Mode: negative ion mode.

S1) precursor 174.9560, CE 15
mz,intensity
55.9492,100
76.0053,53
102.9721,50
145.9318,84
Likely inorganic or metal-containing ion. This scan alone may not settle the call. Confidence 0.78. Retention 26 s.

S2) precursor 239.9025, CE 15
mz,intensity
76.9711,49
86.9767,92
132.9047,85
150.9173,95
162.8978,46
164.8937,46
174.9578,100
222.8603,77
Likely inorganic or metal-containing ion. This scan alone may not settle the call. Confidence 0.78. Retention 28 s.

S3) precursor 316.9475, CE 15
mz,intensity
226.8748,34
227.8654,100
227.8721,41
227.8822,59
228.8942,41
Likely inorganic or metal-containing ion. This scan alone may not settle the call. Confidence 0.78. Retention 32 s.

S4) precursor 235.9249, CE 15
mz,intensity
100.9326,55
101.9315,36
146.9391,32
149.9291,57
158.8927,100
Likely inorganic or metal-containing ion. This scan alone may not settle the call. Confidence 0.78. Retention 33 s.

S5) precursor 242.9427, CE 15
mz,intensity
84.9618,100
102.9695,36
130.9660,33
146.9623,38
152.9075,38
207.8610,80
Likely inorganic or metal-containing ion. This scan alone may not settle the call. Confidence 0.78. Retention 33 s.

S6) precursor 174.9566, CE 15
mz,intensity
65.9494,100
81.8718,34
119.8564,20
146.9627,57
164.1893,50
Likely inorganic or metal-containing ion. This scan alone may not settle the call. Confidence 0.78. Retention 34 s.

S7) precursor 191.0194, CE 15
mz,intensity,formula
80.9652,11,
85.0291,24,C4H5O2-
87.0095,32,C3H3O3-
96.9580,10,
96.9616,22,
108.0213,14,
111.0086,100,C5H3O3- (loss of CH4O4)
112.0115,15,
147.0295,8,C5H7O5- (loss of CO2)
191.0185,12,C6H7O7- (precursor)
Tentatively Citric acid, O=C(O)CC(O)(CC(=O)O)C(=O)O or a related isomer (C6H8O7, [M-H]-). Confidence 0.61. Retention 56 s.
Structure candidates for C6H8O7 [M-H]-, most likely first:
  Citric acid, O=C(O)CC(O)(CC(=O)O)C(=O)O (0.44)
  2-(dioxiran-3-ylmethyl)-2-hydroxybutanedioic acid, O=C(O)CC(O)(CC1OO1)C(=O)O (0.05)
  4,5-dehydro-glucuronic acid, O=C(O)C1=C(O)C(O)C(O)C(O)O1 (0.04)
  something else (0.47)

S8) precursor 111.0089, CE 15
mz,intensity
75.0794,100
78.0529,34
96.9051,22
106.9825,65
Best ion formula, uncertain: C5H3O3-. Some main peaks are unassigned, so the spectrum may be mixed. Retention 60 s.

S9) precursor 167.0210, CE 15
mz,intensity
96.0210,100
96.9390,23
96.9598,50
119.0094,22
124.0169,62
Tentatively Uric acid, O=c1[nH]c(=O)c2[nH]c(O)nc2[nH]1 or a related isomer (C5H4N4O3, [M-H]-). Some main peaks are unassigned, so the spectrum may be mixed. Retention 60 s.

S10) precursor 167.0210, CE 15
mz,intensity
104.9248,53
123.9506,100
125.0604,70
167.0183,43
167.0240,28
Composition C5H3N4O3-; not identified further. This scan alone may not settle the call. Some main peaks are unassigned, so the spectrum may be mixed. Retention 70 s.

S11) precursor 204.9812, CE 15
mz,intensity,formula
69.0351,8,C4H5O-
73.0103,8,
98.9568,10,
99.0439,8,
110.0193,12,
125.0257,100,C6H5O3- (loss of SO3)
167.8816,6,
190.0451,14,
204.9786,7,
Tentatively 3-Hydroxy-2-methyl-4-pyrone sulfate, Cc1occc(=O)c1OS(=O)(=O)O or a related isomer (C6H6O6S, [M-H]-). Confidence 0.57. Retention 73 s.
Structure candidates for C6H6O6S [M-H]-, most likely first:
  3-Hydroxy-2-methyl-4-pyrone sulfate, Cc1occc(=O)c1OS(=O)(=O)O (0.44)
  something else (0.56)

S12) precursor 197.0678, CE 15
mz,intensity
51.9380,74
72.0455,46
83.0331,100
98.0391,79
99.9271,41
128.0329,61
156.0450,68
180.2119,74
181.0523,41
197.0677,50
Best ion formula, uncertain: C7H9N4O3-. May be an in-source fragment. Some main peaks are unassigned, so the spectrum may be mixed. Retention 75 s.

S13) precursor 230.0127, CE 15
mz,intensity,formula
107.0379,32,
108.0439,6,
150.0560,100,C8H8NO2- (loss of SO3)
151.0590,13,
152.0724,8,
[M-H]- of C8H9NO5S; probably Paracetamol sulfate, CC(=O)Nc1ccc(OS(=O)(=O)O)cc1 or a near isomer. Confidence 0.80. Retention 88 s.
Structure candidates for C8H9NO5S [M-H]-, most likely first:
  Paracetamol sulfate, CC(=O)Nc1ccc(OS(=O)(=O)O)cc1 (0.45)
  something else (0.55)

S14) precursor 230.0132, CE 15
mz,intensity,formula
107.0379,24,
108.0444,4,C6H6NO-
150.0562,100,C8H8NO2- (loss of SO3)
151.0598,11,
[M-H]- of C8H9NO5S; probably Paracetamol sulfate, CC(=O)Nc1ccc(OS(=O)(=O)O)cc1 or a near isomer. Confidence 0.81. Retention 95 s.
Structure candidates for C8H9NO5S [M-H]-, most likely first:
  Paracetamol sulfate, CC(=O)Nc1ccc(OS(=O)(=O)O)cc1 (0.43)
  something else (0.57)

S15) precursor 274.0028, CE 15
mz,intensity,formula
93.0343,33,C6H5O-
121.0302,7,C7H5O2-
150.0556,100,C8H8NO2-
151.0583,17,
194.0455,77,C9H8NO4- (loss of SO3)
195.0509,9,
196.0497,6,
274.0020,7,C9H8NO7S- (precursor)
[M-H]- of C9H9NO7S; probably 4-Hydroxyhippuric acid sulfate, O=C(O)CNC(=O)c1cccc(OS(=O)(=O)O)c1 or a near isomer. Class: Carboxylic acids and derivatives. Confidence 0.77. Retention 98 s.
Structure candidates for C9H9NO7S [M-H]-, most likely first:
  4-Hydroxyhippuric acid sulfate, O=C(O)CNC(=O)c1cccc(OS(=O)(=O)O)c1 (0.45)
  something else (0.55)

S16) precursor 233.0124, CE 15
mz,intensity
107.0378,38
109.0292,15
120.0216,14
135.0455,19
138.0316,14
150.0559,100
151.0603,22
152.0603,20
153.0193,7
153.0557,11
Composition C8H9O6S-; not identified further. This scan alone may not settle the call. Some main peaks are unassigned, so the spectrum may be mixed. Retention 98 s.

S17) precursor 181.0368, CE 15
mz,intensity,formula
69.0094,23,C2HN2O-
83.0271,6,
108.0449,8,
110.0357,9,C4H4N3O- (loss of C2HNO2)
137.0462,9,C5H5N4O- (loss of CO2)
138.0316,100,C5H4N3O2- (loss of HNCO)
138.0571,5,
140.0144,5,
181.0368,86,C6H5N4O3- (precursor)
Composition C6H5N4O3-; not identified further. This scan alone may not settle the call. Confidence 0.97. Retention 100 s.

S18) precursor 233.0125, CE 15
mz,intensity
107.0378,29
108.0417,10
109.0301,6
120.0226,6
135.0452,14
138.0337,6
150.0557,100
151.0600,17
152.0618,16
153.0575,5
Composition C8H9O6S-; not identified further. This scan alone may not settle the call. Some main peaks are unassigned, so the spectrum may be mixed. Retention 106 s.

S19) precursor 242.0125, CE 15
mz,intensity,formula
119.0486,12,
123.0420,12,
123.0457,36,C7H7O2-
124.0074,19,
147.0341,8,
150.0323,9,
161.0233,13,C9H5O3- (loss of H3NO2S)
162.0561,12,C9H8NO2- (loss of SO3)
163.0399,100,C9H7O3- (loss of HNO2S)
165.0557,76,
Likely formula C9H9NO5S ([M-H]-, ion C9H8NO5S-). This scan alone may not settle the call. Confidence 0.92. Retention 135 s.
Structure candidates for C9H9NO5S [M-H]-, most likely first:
  (6-methoxy-1H-indol-5-yl) hydrogen sulfate, COc1cc2[nH]ccc2cc1OS(=O)(=O)O (0.19)
  something else (0.81)

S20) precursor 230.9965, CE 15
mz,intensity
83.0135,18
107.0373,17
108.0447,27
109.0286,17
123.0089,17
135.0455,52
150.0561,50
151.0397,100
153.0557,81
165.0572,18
Best ion formula, uncertain: C8H7O6S-. Some main peaks are unassigned, so the spectrum may be mixed. Retention 138 s.

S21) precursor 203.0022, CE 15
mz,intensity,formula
80.0268,10,
108.0221,100,
109.0254,10,
123.0456,82,C7H7O2- (loss of SO3)
124.0488,7,
203.0018,10,C7H7O5S- (precursor)
Likely formula C7H8O5S ([M-H]-, ion C7H7O5S-). This scan alone may not settle the call. Confidence 0.90. Retention 154 s.
Structure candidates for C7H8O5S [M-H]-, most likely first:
  2-Methoxyphenol sulfate, COc1ccccc1OS(=O)(=O)O (0.16)
  3-Methoxyphenol sulfate, COc1cccc(OS(=O)(=O)O)c1 (0.12)
  something else (0.72)

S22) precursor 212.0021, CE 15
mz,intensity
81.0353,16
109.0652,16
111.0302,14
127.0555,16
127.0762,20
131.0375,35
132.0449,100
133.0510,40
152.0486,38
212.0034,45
Likely formula C8H7NO4S ([M-H]-, ion C8H6NO4S-). Retention 159 s.

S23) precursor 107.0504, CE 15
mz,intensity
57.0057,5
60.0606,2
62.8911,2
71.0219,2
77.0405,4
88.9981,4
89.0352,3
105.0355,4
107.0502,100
Best ion formula, uncertain: C7H7O-. Retention 169 s.

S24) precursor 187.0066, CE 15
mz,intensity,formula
107.0502,100,C7H7O- (piece *Oc1ccc(C)cc1)
108.0538,8,
187.0063,9,C7H7O4S- (precursor)
Likely p-Cresol sulfate, Cc1ccc(OS(=O)(=O)O)cc1 (C7H8O4S, [M-H]-). Class: Organic sulfuric acids and derivatives. Confidence 0.72. Retention 181 s.
Structure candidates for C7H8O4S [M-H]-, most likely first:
  p-Cresol sulfate, Cc1ccc(OS(=O)(=O)O)cc1 (0.72)
  o-cresol sulfate, Cc1ccccc1OS(=O)(=O)O (0.05)
  something else (0.23)

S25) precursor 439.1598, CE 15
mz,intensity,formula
85.0297,32,C4H5O2-
113.0253,32,C5H5O3-
135.0450,24,C8H7O2-
136.0531,24,
150.0708,21,
219.1374,100,C14H19O2-
220.1420,22,
262.1210,44,
263.1284,27,C15H19O4-
439.1612,55,C21H27O10- (precursor)
Best ion formula, uncertain: C21H27O10-. Confidence 0.86. Retention 195 s.

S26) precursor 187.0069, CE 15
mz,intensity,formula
79.9557,6,
106.0430,5,
107.0506,100,C7H7O- (piece *Oc1ccc(C)cc1)
187.0058,12,C7H7O4S- (precursor)
Likely p-Cresol sulfate, Cc1ccc(OS(=O)(=O)O)cc1 (C7H8O4S, [M-H]-). Class: Organic sulfuric acids and derivatives. Confidence 0.71. Retention 198 s.
Structure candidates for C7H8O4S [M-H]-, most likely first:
  p-Cresol sulfate, Cc1ccc(OS(=O)(=O)O)cc1 (0.71)
  o-cresol sulfate, Cc1ccccc1OS(=O)(=O)O (0.05)
  something else (0.24)

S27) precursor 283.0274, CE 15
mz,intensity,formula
145.0285,6,C9H5O2-
146.0371,4,
159.0446,21,C10H7O2-
160.0524,50,
161.0601,9,C10H9O2-
188.0470,61,
189.0517,12,
203.0704,100,C12H11O3- (loss of SO3)
204.0755,10,
205.0878,26,
Best ion formula, uncertain: C12H11O6S-. This scan alone may not settle the call. Confidence 0.78. Retention 203 s.

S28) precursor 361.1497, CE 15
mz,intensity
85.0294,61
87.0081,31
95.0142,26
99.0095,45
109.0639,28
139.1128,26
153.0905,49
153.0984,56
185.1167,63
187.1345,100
Best ion formula, uncertain: C16H25O9-. Retention 205 s.

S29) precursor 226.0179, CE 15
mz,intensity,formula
72.9631,12,
101.0228,10,
109.8980,11,
131.0373,87,
132.0432,15,
146.0616,100,C9H8NO- (loss of SO3)
147.0637,20,
161.8779,43,
201.0577,14,
221.8924,11,
Likely formula C9H9NO4S ([M-H]-, ion C9H8NO4S-). This scan alone may not settle the call. Confidence 0.72. Retention 222 s.
Structure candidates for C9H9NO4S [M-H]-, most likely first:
  Cn1ccc2cc(OS(=O)(=O)O)ccc21 (in silico) (0.07)
  Cn1cc(OS(=O)(=O)O)c2ccccc21 (in silico) (0.03)
  something else (0.90)

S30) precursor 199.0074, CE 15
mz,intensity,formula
119.0507,100,C8H7O- (loss of SO3)
120.0534,7,
Likely formula C8H8O4S ([M-H]-, ion C8H7O4S-). Confidence 0.80. Retention 232 s.
Structure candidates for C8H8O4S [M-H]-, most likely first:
  4-vinylphenol sulfate, C=Cc1ccc(OS(=O)(=O)O)cc1 (0.21)
  something else (0.79)

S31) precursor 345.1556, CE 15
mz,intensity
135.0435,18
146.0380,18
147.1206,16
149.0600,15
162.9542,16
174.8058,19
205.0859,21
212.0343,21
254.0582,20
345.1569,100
Best ion formula, uncertain: C16H25O8-. This scan alone may not settle the call. Some main peaks are unassigned, so the spectrum may be mixed. Retention 239 s.

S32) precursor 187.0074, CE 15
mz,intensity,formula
96.0274,5,
105.0347,7,C7H5O- (loss of H2O3S)
107.0512,100,C7H7O- (loss of SO3)
108.0515,27,
109.0312,10,
131.1412,8,
143.0521,11,
174.0327,10,
187.0035,6,
Likely formula C7H8O4S ([M-H]-, ion C7H7O4S-). This scan alone may not settle the call. Confidence 0.77. Retention 241 s.
Structure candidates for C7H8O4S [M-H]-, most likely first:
  p-Cresol sulfate, Cc1ccc(OS(=O)(=O)O)cc1 (0.32)
  o-cresol sulfate, Cc1ccccc1OS(=O)(=O)O (0.03)
  something else (0.65)

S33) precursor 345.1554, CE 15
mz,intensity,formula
141.0926,45,C8H13O2-
151.0604,32,C5H11O5-
157.1036,31,C12H13-
167.0356,27,C8H7O4-
193.0847,53,
220.1473,25,
260.0923,37,
267.1118,35,
345.1523,100,C16H25O8- (precursor)
345.1598,36,C16H25O8- (precursor)
Best ion formula, uncertain: C16H25O8-. Confidence 0.55. Retention 249 s.

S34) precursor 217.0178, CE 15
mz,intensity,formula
121.0298,9,C7H5O2- (loss of CH4O3S)
122.0379,39,
122.0440,6,
137.0232,9,C7H5O3- (loss of CH4O2S)
137.0608,100,C8H9O2- (loss of SO3)
138.0656,26,
157.0659,6,
174.9720,7,C5H3O5S- (loss of C3H6)
186.0372,8,
202.0652,6,
Likely formula C8H10O5S ([M-H]-, ion C8H9O5S-). Class: Organic sulfuric acids and derivatives. This scan alone may not settle the call. Confidence 0.92. Retention 253 s.
Structure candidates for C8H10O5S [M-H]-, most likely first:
  (5-ethyl-2-hydroxyphenyl)oxidanesulfonic acid, CCc1ccc(O)c(OS(=O)(=O)O)c1 (0.14)
  2-methoxy-4-methylphenol sulfate, COc1cc(C)ccc1OS(=O)(=O)O (0.07)
  something else (0.79)

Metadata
MS platform: Waters SYNAPT G2-S
